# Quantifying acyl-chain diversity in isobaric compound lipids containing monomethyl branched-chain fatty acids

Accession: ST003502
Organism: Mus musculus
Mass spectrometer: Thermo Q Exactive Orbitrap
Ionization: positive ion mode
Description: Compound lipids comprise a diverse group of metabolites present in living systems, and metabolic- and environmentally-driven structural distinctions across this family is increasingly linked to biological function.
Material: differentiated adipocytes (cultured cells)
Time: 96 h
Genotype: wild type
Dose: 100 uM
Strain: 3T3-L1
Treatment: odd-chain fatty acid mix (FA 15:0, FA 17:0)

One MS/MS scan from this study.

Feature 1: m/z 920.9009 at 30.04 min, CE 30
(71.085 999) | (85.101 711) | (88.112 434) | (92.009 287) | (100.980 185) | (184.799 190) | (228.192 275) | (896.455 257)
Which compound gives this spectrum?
Small ions: 88.112 C5H14N+, 85.101 C6H13+, 71.085 C5H11+.
